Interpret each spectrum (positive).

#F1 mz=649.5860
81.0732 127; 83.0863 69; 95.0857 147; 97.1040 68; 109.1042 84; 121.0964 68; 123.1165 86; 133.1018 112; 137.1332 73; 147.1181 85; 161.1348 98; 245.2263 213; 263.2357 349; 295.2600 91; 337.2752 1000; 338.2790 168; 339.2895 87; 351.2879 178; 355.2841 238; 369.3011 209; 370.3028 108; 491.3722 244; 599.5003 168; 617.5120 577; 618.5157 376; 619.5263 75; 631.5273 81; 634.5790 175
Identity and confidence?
Low-mass fragments fit 137.1332 C10H17+, 133.1018 C10H13+, 123.1165 C9H15+, 95.0857 C7H11+, 83.0863 C6H11+. No confident formula. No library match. Retention 7.9 min.

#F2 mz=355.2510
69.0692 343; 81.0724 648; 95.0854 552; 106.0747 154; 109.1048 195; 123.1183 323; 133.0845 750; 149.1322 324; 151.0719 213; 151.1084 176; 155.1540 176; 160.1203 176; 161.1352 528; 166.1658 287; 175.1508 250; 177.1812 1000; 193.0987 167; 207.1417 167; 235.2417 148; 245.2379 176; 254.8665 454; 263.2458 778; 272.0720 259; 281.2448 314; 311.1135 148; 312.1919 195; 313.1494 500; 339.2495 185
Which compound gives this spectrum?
Low-mass fragments fit 155.1540 C9H19N2+, 151.1084 C5H15N2O3+, 149.1322 C11H17+, 95.0854 C7H11+. No confident formula. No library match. Retention 7.9 min.

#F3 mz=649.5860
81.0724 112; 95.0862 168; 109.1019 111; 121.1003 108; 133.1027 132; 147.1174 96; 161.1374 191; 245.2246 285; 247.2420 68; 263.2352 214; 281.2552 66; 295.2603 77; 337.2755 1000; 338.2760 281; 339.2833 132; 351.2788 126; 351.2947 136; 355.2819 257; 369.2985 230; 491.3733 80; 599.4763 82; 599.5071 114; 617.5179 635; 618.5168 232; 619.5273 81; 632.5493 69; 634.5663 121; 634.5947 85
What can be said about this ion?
Low-mass fragments fit 147.1174 C11H15+, 109.1019 C8H13+, 95.0862 C7H11+. No confident formula. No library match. Retention 8.0 min.

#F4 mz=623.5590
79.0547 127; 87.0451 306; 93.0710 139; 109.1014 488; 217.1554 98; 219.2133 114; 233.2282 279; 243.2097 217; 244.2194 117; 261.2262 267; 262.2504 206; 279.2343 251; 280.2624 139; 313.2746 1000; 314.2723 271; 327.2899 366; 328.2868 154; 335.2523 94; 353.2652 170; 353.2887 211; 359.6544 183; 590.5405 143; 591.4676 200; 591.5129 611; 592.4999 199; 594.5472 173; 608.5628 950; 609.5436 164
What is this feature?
Low-mass fragments fit 109.1014 C8H13+, 79.0547 C6H7+. No confident formula. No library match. Retention 7.9 min.

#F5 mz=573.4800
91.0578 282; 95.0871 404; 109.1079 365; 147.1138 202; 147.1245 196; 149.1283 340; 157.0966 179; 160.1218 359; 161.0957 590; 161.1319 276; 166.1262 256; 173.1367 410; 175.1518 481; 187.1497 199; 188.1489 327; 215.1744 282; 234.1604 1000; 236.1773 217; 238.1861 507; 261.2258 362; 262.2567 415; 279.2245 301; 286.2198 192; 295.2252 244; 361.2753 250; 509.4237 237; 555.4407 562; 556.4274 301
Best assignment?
Low-mass fragments fit 149.1283 C6H17N2O2+, 147.1245 C5H15N4O+. No confident formula. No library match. Retention 7.9 min.

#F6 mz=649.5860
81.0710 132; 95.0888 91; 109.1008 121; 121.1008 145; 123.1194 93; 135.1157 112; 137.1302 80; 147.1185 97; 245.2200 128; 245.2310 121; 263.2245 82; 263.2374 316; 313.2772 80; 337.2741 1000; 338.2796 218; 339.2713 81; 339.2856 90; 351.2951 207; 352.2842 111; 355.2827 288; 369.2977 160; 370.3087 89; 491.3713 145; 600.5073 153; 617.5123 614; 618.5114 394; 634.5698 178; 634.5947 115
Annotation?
Low-mass fragments fit 121.1008 C9H13+, 109.1008 C8H13+. No confident formula. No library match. Retention 8.0 min.

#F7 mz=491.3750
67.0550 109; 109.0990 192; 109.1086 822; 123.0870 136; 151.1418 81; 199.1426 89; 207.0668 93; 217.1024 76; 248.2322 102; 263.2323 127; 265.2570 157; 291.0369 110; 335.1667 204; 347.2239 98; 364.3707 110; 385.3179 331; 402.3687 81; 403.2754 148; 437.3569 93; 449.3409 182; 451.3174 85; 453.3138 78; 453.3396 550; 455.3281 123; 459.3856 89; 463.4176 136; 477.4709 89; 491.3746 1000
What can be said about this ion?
Ion formula probably C30H51O5+. Much of the strong signal is not assigned to this ion. Retention 8.0 min.

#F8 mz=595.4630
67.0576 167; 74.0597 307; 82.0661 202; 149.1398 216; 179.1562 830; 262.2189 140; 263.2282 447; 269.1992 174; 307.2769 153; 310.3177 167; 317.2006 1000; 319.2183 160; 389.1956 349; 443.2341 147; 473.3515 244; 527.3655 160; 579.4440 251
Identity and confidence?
Low-mass fragments fit 149.1398 C5H17N4O+, 74.0597 C3H8NO+. No confident formula. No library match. Retention 7.9 min.

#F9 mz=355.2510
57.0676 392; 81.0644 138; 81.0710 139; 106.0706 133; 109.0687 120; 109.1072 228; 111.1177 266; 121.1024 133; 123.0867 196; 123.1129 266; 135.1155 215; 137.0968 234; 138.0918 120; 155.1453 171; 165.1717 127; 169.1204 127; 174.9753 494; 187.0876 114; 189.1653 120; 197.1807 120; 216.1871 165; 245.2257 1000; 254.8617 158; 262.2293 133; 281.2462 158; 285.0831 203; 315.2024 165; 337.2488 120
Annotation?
Low-mass fragments fit 138.0918 C8H12NO+, 137.0968 C9H13O+, 111.1177 C8H15+. No confident formula. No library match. Retention 7.9 min.

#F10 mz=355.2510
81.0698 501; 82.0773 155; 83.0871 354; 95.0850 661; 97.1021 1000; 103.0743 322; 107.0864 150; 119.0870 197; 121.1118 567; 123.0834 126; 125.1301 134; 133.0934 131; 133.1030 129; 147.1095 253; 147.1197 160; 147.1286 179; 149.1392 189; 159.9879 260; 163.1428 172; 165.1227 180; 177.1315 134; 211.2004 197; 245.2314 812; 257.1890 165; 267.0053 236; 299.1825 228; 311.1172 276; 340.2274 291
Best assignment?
Low-mass fragments fit 107.0864 C8H11+, 97.1021 C7H13+, 95.0850 C7H11+, 81.0698 C6H9+. No confident formula. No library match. Retention 7.9 min.

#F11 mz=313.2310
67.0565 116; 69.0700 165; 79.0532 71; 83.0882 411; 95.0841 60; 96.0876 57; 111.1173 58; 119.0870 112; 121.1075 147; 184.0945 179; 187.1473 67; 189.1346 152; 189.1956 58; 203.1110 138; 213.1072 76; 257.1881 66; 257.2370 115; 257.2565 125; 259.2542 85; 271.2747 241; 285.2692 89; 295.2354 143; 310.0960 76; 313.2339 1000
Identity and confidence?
Low-mass fragments fit 111.1173 C8H15+, 69.0700 C5H9+. No confident formula. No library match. Retention 7.9 min.

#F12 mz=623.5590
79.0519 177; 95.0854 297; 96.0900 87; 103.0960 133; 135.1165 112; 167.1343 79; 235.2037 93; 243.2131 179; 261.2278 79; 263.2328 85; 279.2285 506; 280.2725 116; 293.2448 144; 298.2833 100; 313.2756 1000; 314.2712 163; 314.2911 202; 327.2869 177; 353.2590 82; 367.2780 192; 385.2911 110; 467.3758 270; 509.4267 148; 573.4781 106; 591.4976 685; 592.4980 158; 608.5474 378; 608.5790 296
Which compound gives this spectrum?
Low-mass fragments fit 135.1165 C10H15+, 95.0854 C7H11+. No confident formula. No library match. Retention 7.9 min.

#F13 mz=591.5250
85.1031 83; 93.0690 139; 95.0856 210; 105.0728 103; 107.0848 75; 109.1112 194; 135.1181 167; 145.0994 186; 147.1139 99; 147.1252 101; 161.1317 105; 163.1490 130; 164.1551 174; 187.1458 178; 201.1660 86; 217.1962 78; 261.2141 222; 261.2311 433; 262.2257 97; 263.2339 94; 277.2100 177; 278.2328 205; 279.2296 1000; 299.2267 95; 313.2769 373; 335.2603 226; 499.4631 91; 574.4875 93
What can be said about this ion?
Low-mass fragments fit 163.1490 C12H19+, 95.0856 C7H11+. No confident formula. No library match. Retention 7.9 min.

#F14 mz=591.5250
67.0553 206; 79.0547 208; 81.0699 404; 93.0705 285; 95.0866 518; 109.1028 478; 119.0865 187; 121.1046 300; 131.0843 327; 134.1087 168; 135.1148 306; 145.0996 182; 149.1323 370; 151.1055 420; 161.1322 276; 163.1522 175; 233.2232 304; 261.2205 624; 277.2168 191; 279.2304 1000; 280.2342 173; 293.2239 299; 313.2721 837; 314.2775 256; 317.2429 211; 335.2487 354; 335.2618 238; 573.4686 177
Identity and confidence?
Low-mass fragments fit 161.1322 C12H17+, 149.1323 C11H17+, 119.0865 C9H11+, 93.0705 C7H9+, 81.0699 C6H9+, 79.0547 C6H7+. No confident formula. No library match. Retention 7.9 min.

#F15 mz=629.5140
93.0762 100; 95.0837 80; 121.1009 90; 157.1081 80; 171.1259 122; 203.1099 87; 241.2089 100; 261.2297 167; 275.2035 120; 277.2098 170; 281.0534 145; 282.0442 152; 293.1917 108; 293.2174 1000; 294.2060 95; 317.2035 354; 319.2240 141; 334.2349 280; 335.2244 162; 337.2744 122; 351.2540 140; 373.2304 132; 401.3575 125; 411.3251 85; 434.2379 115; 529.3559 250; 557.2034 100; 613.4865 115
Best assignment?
Low-mass fragments fit 157.1081 C6H13N4O+, 121.1009 C9H13+. No confident formula. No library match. Retention 7.9 min.

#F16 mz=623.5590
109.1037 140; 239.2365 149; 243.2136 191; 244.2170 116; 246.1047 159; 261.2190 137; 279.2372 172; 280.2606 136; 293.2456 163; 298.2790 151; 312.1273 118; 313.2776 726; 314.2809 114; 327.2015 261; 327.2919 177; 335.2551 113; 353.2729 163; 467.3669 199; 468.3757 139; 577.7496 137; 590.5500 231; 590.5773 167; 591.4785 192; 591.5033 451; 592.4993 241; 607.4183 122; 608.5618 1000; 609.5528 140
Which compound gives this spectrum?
No confident formula. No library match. Retention 7.9 min.

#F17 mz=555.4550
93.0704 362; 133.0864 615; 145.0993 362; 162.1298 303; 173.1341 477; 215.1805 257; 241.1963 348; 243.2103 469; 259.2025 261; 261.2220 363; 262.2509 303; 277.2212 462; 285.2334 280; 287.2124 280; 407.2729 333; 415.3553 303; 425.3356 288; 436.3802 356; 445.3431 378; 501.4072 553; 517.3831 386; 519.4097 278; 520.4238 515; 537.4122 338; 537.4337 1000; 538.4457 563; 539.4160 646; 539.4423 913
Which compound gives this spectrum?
Low-mass fragments fit 133.0864 C6H13O3+, 93.0704 C7H9+. Commonly read as 133.0864 (polyethylene glycol unit), though other structures fit. No confident formula. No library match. Retention 7.9 min.

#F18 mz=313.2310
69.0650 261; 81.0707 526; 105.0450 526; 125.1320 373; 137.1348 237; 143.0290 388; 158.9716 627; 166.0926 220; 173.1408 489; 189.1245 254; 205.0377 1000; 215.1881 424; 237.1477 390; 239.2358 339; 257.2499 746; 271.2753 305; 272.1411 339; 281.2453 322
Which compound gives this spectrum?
Low-mass fragments fit 125.1320 C9H17+, 105.0450 C6H5N2+, 81.0707 C6H9+. No confident formula. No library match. Retention 7.9 min.

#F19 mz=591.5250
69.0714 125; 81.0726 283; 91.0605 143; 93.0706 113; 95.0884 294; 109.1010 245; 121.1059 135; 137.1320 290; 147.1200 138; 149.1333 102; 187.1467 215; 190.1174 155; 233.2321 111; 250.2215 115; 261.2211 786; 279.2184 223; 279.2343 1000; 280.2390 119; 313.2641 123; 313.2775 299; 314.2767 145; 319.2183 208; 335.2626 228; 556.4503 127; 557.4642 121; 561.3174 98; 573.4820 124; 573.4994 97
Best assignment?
Low-mass fragments fit 149.1333 C11H17+, 109.1010 C8H13+, 93.0706 C7H9+. No confident formula. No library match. Retention 7.9 min.

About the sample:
Species: Lecanicillium psalliotae
Instrument: Xevo TQ MS
Sample: strain: H35; medium: brown rice
Data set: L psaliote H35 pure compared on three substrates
